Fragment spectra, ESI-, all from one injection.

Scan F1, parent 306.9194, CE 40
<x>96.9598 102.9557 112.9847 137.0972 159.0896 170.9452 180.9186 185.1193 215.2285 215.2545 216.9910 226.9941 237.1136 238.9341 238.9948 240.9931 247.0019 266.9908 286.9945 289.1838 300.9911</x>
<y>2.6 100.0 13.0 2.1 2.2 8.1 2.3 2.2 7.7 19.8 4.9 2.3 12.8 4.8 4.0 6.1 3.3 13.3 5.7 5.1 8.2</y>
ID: Likely inorganic or metal-containing ion. A better scan would help confirm this. The spectrum may be mixed. RT = 7.2 min

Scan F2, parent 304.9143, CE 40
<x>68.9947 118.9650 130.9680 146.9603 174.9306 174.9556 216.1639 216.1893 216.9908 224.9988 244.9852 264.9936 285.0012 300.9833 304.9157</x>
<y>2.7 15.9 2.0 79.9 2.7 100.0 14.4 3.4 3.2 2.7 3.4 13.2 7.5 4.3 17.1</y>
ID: Likely inorganic or metal-containing ion. The spectrum may be mixed. RT = 7.2 min

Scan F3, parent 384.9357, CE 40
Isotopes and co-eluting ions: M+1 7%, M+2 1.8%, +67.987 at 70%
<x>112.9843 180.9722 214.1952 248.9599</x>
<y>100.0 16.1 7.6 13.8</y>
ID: Probably not a sample metabolite as such: salt cluster ion, C6O6F9Na2-. RT = 7.2 min

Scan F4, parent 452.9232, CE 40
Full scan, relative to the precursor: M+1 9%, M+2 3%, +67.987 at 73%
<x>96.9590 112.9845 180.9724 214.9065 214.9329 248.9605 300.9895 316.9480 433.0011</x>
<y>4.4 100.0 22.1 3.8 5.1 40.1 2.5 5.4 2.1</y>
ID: Likely inorganic or metal-containing ion. RT = 7.2 min

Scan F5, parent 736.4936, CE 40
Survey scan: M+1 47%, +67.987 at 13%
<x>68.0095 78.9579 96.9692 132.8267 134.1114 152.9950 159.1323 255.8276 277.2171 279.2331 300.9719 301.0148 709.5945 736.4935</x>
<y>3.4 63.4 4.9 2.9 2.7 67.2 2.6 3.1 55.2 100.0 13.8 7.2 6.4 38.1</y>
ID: Ion formula probably C41H71NO8P-. A better scan would help confirm this. RT = 7.2 min

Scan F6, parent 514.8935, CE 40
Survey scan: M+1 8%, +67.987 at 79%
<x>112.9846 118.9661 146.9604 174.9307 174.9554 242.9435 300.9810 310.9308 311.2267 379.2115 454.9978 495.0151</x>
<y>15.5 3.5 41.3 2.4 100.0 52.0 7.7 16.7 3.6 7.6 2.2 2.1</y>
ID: Likely inorganic or metal-containing ion. A better scan would help confirm this. RT = 7.2 min

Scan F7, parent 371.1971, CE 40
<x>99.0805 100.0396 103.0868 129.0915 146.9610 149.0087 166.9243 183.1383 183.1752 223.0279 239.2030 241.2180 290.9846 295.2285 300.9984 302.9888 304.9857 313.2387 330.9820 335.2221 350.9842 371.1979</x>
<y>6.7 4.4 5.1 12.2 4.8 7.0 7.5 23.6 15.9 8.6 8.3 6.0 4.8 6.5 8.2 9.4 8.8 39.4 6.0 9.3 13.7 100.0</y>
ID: No confident formula. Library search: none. The spectrum may be mixed. RT = 7.2 min

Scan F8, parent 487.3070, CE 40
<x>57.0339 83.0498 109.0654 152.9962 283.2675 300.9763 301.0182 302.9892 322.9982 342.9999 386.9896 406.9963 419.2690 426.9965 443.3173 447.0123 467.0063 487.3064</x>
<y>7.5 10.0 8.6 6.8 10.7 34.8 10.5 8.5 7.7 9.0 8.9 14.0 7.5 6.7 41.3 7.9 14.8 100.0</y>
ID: No confident formula. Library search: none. The spectrum may be mixed. RT = 7.2 min

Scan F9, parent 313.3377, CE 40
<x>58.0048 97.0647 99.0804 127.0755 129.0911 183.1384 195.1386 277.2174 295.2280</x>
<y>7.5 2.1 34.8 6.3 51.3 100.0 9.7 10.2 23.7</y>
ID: No confident formula. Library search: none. The spectrum may be mixed. RT = 7.2 min

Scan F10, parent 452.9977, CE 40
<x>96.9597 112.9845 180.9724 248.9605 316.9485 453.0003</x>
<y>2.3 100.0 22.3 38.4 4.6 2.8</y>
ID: Likely inorganic or metal-containing ion. The spectrum may be mixed. RT = 7.2 min

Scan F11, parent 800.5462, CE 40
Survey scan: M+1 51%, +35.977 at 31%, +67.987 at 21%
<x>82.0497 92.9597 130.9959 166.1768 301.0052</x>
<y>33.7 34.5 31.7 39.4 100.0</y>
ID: Ion formula probably C43H79NO10P-. A better scan would help confirm this. RT = 7.2 min

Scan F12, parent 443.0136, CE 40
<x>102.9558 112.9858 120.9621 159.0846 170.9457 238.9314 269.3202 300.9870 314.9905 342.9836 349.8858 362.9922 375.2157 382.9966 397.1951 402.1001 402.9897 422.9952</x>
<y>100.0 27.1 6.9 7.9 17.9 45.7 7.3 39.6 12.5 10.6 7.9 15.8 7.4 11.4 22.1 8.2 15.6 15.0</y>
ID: Likely inorganic or metal-containing ion. The spectrum may be mixed. RT = 7.2 min

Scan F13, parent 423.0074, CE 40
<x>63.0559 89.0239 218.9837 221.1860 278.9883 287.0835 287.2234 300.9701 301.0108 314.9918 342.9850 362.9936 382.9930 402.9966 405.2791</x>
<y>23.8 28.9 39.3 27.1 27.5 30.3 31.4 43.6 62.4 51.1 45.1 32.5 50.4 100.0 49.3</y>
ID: Likely inorganic or metal-containing ion. A better scan would help confirm this. The spectrum may be mixed. RT = 7.2 min

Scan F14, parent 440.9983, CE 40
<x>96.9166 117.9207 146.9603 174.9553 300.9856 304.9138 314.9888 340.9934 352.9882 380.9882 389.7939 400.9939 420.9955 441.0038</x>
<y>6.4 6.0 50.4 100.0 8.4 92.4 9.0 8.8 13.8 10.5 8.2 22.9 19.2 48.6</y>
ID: Likely inorganic or metal-containing ion. The spectrum may be mixed. RT = 7.2 min

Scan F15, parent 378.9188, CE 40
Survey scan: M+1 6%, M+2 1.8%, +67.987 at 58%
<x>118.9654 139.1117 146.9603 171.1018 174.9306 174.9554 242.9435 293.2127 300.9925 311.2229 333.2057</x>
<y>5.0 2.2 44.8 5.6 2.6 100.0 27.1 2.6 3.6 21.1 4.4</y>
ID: Likely inorganic or metal-containing ion. RT = 7.2 min

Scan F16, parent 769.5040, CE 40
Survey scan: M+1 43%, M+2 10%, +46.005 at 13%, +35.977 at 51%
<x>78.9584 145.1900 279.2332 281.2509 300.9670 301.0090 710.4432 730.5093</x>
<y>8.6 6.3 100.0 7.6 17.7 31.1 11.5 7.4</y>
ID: Ion formula probably C42H74O10P-. RT = 7.2 min

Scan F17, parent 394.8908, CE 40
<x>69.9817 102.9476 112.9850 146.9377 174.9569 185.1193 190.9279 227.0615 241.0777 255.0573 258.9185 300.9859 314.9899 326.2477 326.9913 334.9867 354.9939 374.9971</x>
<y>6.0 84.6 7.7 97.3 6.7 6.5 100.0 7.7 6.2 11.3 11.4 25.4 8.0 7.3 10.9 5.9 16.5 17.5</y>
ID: Likely inorganic or metal-containing ion. The spectrum may be mixed. RT = 7.2 min

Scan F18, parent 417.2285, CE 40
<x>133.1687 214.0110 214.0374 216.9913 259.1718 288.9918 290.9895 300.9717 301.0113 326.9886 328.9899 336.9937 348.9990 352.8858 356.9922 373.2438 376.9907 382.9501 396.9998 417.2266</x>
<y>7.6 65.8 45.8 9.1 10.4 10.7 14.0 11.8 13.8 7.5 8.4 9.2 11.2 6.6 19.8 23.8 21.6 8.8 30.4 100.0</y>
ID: Composition C24H33O6-; not identified further. A better scan would help confirm this. Some main peaks are unassigned, so the spectrum may be mixed. The spectrum may be mixed. RT = 7.2 min

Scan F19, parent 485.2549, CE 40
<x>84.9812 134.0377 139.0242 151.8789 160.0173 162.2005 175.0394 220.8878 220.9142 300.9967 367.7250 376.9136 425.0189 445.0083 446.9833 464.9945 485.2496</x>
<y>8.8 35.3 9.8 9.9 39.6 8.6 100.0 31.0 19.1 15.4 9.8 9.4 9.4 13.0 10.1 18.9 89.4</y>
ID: Ion formula probably C28H37O7-. The spectrum may be mixed. RT = 7.3 min

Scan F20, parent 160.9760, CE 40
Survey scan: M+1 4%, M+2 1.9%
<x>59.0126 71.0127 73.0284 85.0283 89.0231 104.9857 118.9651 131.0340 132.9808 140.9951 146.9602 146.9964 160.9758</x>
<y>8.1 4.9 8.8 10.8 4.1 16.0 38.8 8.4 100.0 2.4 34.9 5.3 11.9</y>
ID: Neutral losses: CO to 132.9808, C2H2O to 118.9651. No confident formula. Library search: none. RT = 7.3 min

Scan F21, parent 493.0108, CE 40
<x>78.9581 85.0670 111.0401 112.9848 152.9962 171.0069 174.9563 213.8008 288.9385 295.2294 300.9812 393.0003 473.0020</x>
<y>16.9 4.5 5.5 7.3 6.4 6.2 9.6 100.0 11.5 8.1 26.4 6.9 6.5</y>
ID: Likely inorganic or metal-containing ion. The spectrum may be mixed. RT = 7.3 min

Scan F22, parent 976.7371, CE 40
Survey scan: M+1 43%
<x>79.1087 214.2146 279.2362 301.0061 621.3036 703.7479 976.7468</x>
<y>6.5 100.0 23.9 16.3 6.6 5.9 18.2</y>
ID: Ion formula probably C57H103NO9P-. A better scan would help confirm this. Some main peaks are unassigned, so the spectrum may be mixed. RT = 7.3 min

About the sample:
Species: Triticum aestivum
Mass spectrometer: Thermo Q Exactive HF-X Orbitrap
Method: negative polarity, C18
Strain: Zhoumai 22
Extract: 80% methanol
Material: grain
Run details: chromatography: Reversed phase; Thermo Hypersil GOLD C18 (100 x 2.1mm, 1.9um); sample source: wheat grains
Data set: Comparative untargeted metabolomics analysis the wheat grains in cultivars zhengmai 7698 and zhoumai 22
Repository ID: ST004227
